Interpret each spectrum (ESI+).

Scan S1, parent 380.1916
363.1806|235  363.1428|138  345.1696|234  345.1330|97  327.1592|116  317.1750|95  317.1383|70  299.1639|116  281.1536|56  277.1285|108 [C12H21O7+]
259.1177|281 [C12H19O6+]  191.0915|312 [C8H15O5+]  173.0811|443 [C8H13O4+]  155.0704|761 [C8H11O3+]  133.0649|92 [C9H9O+]  105.0547|224 [C4H9O3+]  99.0441|67 [C5H7O2+]  87.0442|1000 [C4H7O2+]
Result: Tentatively CC(O)CC(=O)OC(C)CC(=O)OC(C)CC(=O)OC(C)CC(=O)O (C16H26O9, [M+NH4]+). Class: Carboxylic acids and derivatives. RT 6.4 min.
Candidates for C16H26O9 [M+NH4]+, with the chance of each: CC(O)CC(=O)OC(C)CC(=O)OC(C)CC(=O)OC(C)CC(=O)O 0.69; something else 0.31

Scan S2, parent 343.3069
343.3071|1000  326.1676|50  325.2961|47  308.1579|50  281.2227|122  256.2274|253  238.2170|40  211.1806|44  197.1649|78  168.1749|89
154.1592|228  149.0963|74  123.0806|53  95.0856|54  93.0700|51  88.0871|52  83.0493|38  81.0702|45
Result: Mass differences fit H2O to 325.2961. Ranked ion formulas (unconfirmed): C18H39N4O2+ (score 0.88, explains 85%). Top candidate: [M+H]+ of C18H38N4O2. Assuming C18H39N4O2+: fragment formulas: 325.2961 C18H37N4O+, 256.2274 C15H30NO2+, 238.2170 C15H28NO+, 211.1806 C12H23N2O+, 197.1649 C11H21N2O+, 168.1749 C11H22N+, 154.1592 C10H20N+, 149.0963 C10H13O+, 123.0806 C8H11O+, 95.0856 C7H11+, 93.0700 C7H9+, 88.0871 C3H10N3+, 83.0493 C5H7O+, 81.0702 C6H9+. RT 6.4 min.

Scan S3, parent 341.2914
341.2913|1000 [C18H37N4O2+ (precursor)]  324.1526|41  306.1409|39  296.2333|46 [C16H30N3O2+ (C2H7N lost)]  295.2379|46 [C17H31N2O2+ (CH6N2 lost)]  279.2069|45  254.2116|258 [C15H28NO2+ (C3H9N3 lost)]  253.2274|83 [C15H29N2O+ (C3H8N2O lost)]  212.1757|80 [C11H22N3O+]  170.1540|101 [C10H20NO+]
159.1170|41 [C12H15+]  153.1275|39 [C10H17O+]  152.1434|96 [C10H18N+]  149.0235|40  133.1013|39 [C10H13+]  119.0857|40 [C9H11+]  107.0856|42 [C8H11+]  93.0699|43 [C7H9+]
Result: Ion formula probably C18H37N4O2+. RT 6.4 min.

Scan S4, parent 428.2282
411.1606|301  393.1931|511  393.1544|541  379.1395|243  375.1819|443  375.1435|269  365.1608|311 [C19H25O7+ (C2H9NO lost)]  361.1286|196  357.1709|224 [C21H25O5+ (H9NO3 lost)]  347.1869|278
347.1494|358 [C19H23O6+ (C2H11NO2 lost)]  333.1342|283 [C18H21O6+ (C3H13NO2 lost)]  329.1760|273  319.1551|205 [C18H23O5+]  315.1599|198 [C19H23O4+]  301.1446|195  287.1288|213  117.0546|1000 [C5H9O3+]
Result: Likely formula C21H30O8 ([M+NH4]+, ion C21H34NO8+). RT 6.5 min.

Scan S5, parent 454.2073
437.1805|187 [C22H29O9+ (NH3 lost)]  419.2115|159  419.1697|344 [C22H27O8+ (H2O + NH3 lost)]  401.1975|181  401.1584|197 [C22H25O7+ (2 H2O + NH3 lost)]  391.1747|181 [C21H27O7+ (CH5NO2 lost)]  373.1647|250 [C21H25O6+ (CH7NO3 lost)]  359.1489|136 [C20H23O6+ (C2H9NO3 lost)]  355.1540|128 [C21H23O5+ (CH9NO4 lost)]  341.1384|133 [C20H21O5+]
195.0785|178  177.1124|196 [C8H17O4+]  151.0520|335  133.0860|614 [C6H13O3+]  107.0259|567  99.0441|244 [C5H7O2+]  89.0598|1000 [C4H9O2+]  87.0442|168 [C4H7O2+]
Result: Likely formula C22H28O9 ([M+NH4]+, ion C22H32NO9+). RT 6.5 min.

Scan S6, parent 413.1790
413.1783|1000 [C18H30NaO9+ (precursor)]  396.1713|89  378.1602|130  350.1676|62  332.1573|74  267.1200|81 [C12H20NaO5+]  241.1041|169 [C10H18NaO5+]  135.0804|74 [C9H11O+]  123.0804|64 [C8H11O+]  119.0857|89 [C9H11+]
109.0648|78 [C7H9O+]  107.0855|83 [C8H11+]  105.0699|71 [C8H9+]  95.0855|65 [C7H11+]  95.0492|80 [C6H7O+]  93.0699|73 [C7H9+]  83.0493|66 [C5H7O+]  81.0700|64 [C6H9+]
Result: Likely formula C18H30O9 ([M+Na]+, ion C18H30NaO9+). This ion alone may not settle the call. RT 6.6 min.

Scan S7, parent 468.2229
451.2014|474  433.1867|1000 [C23H29O8+ (H2O + NH3 lost)]  415.1695|658  405.1960|400  401.1624|317  387.1803|638 [C22H27O6+ (CH7NO3 lost)]  373.1642|446 [C21H25O6+ (C2H9NO3 lost)]  369.1699|413 [C22H25O5+ (CH9NO4 lost)]  355.1542|413 [C21H23O5+]  327.1595|368 [C20H23O4+]
135.0804|478 [C9H11O+]  133.1010|302 [C10H13+]  119.0855|303 [C9H11+]  109.0649|322 [C7H9O+]  107.0855|312 [C8H11+]  99.0441|613 [C5H7O2+]  95.0492|358 [C6H7O+]  89.0598|468 [C4H9O2+]
Result: Likely formula C23H30O9 ([M+NH4]+, ion C23H34NO9+). RT 6.6 min.

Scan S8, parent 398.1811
381.1920|312  381.1530|264  363.1807|1000  363.1425|337  345.1697|757  335.1484|234 [C18H23O6+ (CH5NO2 lost)]  321.1700|201 [C18H25O5+ (CH3NO3 lost)]  317.1750|742  317.1384|211 [C18H21O5+ (CH7NO3 lost)]  299.1643|290
273.1851|188 [C18H25O2+]  271.1693|195 [C18H23O2+]  261.1124|250 [C15H17O4+]  257.1538|173 [C17H21O2+]  253.1592|171 [C18H21O+]  217.1222|188 [C14H17O2+]  131.0703|652 [C6H11O3+]  101.0598|165 [C5H9O2+]
Result: Likely formula C19H24O8 ([M+NH4]+, ion C19H28NO8+). RT 6.6 min.

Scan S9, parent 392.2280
375.1835|635  374.2018|285  357.1707|548  329.1756|271  291.1957|1000  201.1126|298 [C10H17O4+]  160.0756|256 [C10H10NO+]  149.0235|509 [C8H5O3+]  133.0859|504 [C6H13O3+]  123.0805|307 [C8H11O+]
109.0649|356 [C7H9O+]  99.0805|246 [C6H11O+]  99.0441|750 [C5H7O2+]  95.0492|275 [C6H7O+]  93.0699|262 [C7H9+]  89.0598|846 [C4H9O2+]  87.0442|727 [C4H7O2+]  81.0701|312 [C6H9+]
Result: Ion formula probably C18H34NO8+. This scan alone may not settle the call. RT 6.7 min.

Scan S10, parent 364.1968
347.1494|28  329.1627|60  201.1121|1000 [C10H17O4+]  183.1016|125 [C10H15O3+]  147.0652|370 [C6H11O4+]  129.0546|513 [C6H9O3+]  111.0441|400 [C6H7O2+]  101.0597|198 [C5H9O2+]  83.0493|45 [C5H7O+]
Result: [M+NH4]+ of C16H26O8; a weak lead is 6-[4-(5-carboxypentanoyloxy)butoxy]-6-oxohexanoic acid, O=C(O)CCCCC(=O)OCCCCOC(=O)CCCCC(=O)O or something close to it. Class: Carboxylic acids and derivatives. RT 6.7 min.
Candidates for C16H26O8 [M+NH4]+, with the chance of each: 6-[4-(5-carboxypentanoyloxy)butoxy]-6-oxohexanoic acid, O=C(O)CCCCC(=O)OCCCCOC(=O)CCCCC(=O)O 0.41; 6-[3-(5-carboxypentanoyloxy)butoxy]-6-oxohexanoic acid, CC(CCOC(=O)CCCCC(=O)O)OC(=O)CCCCC(=O)O 0.15; something else 0.44

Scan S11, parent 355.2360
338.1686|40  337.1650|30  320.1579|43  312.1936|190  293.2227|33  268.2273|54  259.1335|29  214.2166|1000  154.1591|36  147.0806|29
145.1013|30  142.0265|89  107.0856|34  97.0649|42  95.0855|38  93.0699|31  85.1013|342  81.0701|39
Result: Mass differences fit C2H8NO4P to 214.2166. By mass alone: 85.1013 C6H13+. RT 6.8 min.

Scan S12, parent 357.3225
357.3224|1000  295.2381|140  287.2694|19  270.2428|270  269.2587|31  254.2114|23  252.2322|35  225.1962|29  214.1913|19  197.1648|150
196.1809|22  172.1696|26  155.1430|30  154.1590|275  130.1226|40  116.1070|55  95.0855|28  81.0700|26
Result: By mass alone: 172.1696 C10H22NO+, 155.1430 C10H19O+, 154.1590 C10H20N+, 130.1226 C7H16NO+, 116.1070 C6H14NO+, 95.0855 C7H11+, 81.0700 C6H9+. Ranked ion formulas (unconfirmed): C19H41N4O2+ (score 0.37, explains 91%). RT 6.9 min.

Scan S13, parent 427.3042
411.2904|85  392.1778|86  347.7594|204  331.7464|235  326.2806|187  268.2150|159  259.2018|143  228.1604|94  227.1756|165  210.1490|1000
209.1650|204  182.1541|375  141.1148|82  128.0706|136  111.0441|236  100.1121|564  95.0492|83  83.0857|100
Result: By mass alone: 128.0706 C6H10NO2+, 111.0441 C6H7O2+, 100.1121 C6H14N+, 95.0492 C6H7O+, 83.0857 C6H11+. RT 6.9 min.

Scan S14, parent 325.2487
325.2509|326 [C18H33N2O3+ (precursor)]  290.2115|711 [C18H28NO2+ (H2O + NH3 lost)]  273.1851|1000  272.2010|463 [C18H26NO+ (2 H2O + NH3 lost)]  255.1745|604  237.1645|295  175.1118|320 [C12H15O+]  171.1169|289 [C13H15+]  161.0962|343 [C11H13O+]  147.1169|333 [C11H15+]
145.1013|284 [C11H13+]  135.1168|281 [C10H15+]  133.1012|357 [C10H13+]  131.0856|265 [C10H11+]  121.1012|290 [C9H13+]  95.0856|251 [C7H11+]  93.0699|260 [C7H9+]  81.0701|287 [C6H9+]
Result: Likely formula C18H32N2O3 ([M+H]+, ion C18H33N2O3+). This scan alone may not settle the call. RT 7.0 min.

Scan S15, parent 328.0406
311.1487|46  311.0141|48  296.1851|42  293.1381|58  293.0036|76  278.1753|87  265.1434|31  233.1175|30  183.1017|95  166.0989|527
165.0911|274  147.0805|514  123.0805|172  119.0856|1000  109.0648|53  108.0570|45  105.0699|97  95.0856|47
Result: By mass alone: 123.0805 C8H11O+, 119.0856 C9H11+, 109.0648 C7H9O+, 105.0699 C8H9+. Ranked ion formulas (unconfirmed): C14H15ClNO4S+ (score 0.38, explains 81%). RT 7.0 min.

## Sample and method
Source given for the study: environmental samples
Mass spectrometer: Q Exactive
Study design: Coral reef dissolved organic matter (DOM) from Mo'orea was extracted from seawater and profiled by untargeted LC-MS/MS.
Setting: coral reef, Mo'orea
Material: seawater DOM (PPL extract)
Method: Q Exactive LC-MS/MS, PPL extract
Title: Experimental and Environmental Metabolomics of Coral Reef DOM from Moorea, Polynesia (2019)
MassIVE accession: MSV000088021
